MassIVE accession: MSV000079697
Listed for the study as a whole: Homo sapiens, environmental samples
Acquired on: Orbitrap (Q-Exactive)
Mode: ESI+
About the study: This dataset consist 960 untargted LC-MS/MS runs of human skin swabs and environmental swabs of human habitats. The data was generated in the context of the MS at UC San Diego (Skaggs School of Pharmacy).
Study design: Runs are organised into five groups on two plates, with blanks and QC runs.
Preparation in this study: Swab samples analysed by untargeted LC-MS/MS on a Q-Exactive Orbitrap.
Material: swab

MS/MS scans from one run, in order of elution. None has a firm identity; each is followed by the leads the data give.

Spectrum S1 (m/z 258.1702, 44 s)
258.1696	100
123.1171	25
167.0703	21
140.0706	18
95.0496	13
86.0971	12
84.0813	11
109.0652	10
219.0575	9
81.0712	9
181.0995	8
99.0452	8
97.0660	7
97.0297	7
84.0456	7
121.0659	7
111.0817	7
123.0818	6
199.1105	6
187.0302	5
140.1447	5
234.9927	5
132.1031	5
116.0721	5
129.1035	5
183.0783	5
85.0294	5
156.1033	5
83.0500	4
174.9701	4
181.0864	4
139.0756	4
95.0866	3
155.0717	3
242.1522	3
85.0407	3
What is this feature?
Ion formula probably C13H24NO4+. A better scan would help confirm this.

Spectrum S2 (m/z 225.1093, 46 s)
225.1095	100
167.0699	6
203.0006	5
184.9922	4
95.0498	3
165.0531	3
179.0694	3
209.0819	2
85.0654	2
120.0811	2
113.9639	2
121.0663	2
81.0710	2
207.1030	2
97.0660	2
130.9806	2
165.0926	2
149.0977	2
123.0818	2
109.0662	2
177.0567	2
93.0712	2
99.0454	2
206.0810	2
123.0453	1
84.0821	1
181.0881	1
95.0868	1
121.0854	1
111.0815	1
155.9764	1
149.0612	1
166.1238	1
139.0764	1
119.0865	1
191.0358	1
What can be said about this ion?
Small ions: 85.0654 C5H9O+.

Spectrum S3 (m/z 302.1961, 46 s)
102.0917	100	C5H12NO+
302.1958	71	C15H28NO5+ precursor
151.0389	28	C8H7O3+
123.1170	28	C9H15+
123.0441	10	C7H7O2+
81.0704	7	C6H9+
103.0950	7
147.0439	7	C9H7O2+
139.0389	6	C7H7O3+
86.0969	5	C5H12N+
Annotation?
Likely CC1(C)CC(OC(=O)CCC(=O)O)CC(C)(C)N1CCO (C15H27NO5, [M+H]+). Confidence 0.71.
Possible structures for C15H27NO5 [M+H]+ (probability): CC1(C)CC(OC(=O)CCC(=O)O)CC(C)(C)N1CCO 71%; none of these 29%
